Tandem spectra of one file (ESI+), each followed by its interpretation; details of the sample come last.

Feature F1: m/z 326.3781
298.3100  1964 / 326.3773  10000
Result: Tentative composition C22H48N+. A better scan would help confirm this. Elutes at 23.0 min.

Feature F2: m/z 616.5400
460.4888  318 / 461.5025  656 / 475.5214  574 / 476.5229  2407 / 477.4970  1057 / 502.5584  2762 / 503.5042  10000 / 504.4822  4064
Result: Likely inorganic or metal-containing ion. A better scan would help confirm this. Estimated probability 0.78. Elutes at 23.0 min.

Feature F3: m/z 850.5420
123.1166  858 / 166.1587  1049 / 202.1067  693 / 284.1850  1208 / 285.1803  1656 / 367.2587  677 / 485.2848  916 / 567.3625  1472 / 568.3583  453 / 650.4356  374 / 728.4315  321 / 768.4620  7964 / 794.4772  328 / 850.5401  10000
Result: Low-mass fragments fit 166.1587 C11H20N+, 123.1166 C9H15+. Elutes at 23.1 min.

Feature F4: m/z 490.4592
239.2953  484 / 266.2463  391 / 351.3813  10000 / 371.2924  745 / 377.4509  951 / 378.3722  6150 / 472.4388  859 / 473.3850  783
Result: Tentative composition C28H56N7+. A better scan would help confirm this. Elutes at 23.2 min.

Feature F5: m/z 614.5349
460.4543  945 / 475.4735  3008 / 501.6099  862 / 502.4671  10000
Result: Likely inorganic or metal-containing ion. A better scan would help confirm this. Estimated probability 0.78. Elutes at 23.4 min.

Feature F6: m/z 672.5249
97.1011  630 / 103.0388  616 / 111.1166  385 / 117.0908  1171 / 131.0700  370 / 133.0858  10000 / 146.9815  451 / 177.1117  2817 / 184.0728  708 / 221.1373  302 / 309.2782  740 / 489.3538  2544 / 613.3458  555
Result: Tentatively CCCCCCCCCCCCCCOCCOCCOCCOCCOCCOCCOCCOCCOCCOCCO or a related isomer (C34H70O11, [M+NH4]+). Likely class: Organooxygen compounds. Estimated probability 0.52. Elutes at 23.5 min.
Assigned peaks: m/z 309.2782 C20H37O2+; m/z 177.1117 C8H17O4+; m/z 133.0858 C6H13O3+; m/z 117.0908 C6H13O2+; m/z 103.0388 C4H7O3+; m/z 97.1011 C7H13+
Ranked candidates for C34H70O11 [M+NH4]+: CCCCCCCCCCCCCCOCCOCCOCCOCCOCCOCCOCCOCCOCCOCCO, p=41%; something else, p=59%

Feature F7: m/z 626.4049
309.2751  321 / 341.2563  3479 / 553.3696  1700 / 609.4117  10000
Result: Ion formula C37H56NO7+; adduct and structure open. A better scan would help confirm this. Some main peaks are unassigned, so the spectrum may be mixed. Elutes at 23.5 min.

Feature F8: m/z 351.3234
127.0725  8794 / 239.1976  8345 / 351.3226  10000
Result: C19H39N6+; most likely C19H38N6 as [M+H]+. No structure assigned. Estimated probability 0.80. Elutes at 23.9 min.
Assigned peaks: m/z 351.3226 C19H39N6+ precursor; m/z 239.1976 C11H23N6+
Ranked candidates for C19H38N6 [M+H]+: CC(C)(C)CC(C)(C)Nc1nc(N)nc(NC(C)(C)CC(C)(C)C)n1 (in silico), p=18%; something else, p=82%

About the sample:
Organism or sample type: Homo sapiens
Instrument: LTQ Orbitrap Velos
Material: primary lung fibroblasts
Time: 24 h
Method: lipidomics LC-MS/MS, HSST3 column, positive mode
Treatment: icMERS-CoV infection
Project: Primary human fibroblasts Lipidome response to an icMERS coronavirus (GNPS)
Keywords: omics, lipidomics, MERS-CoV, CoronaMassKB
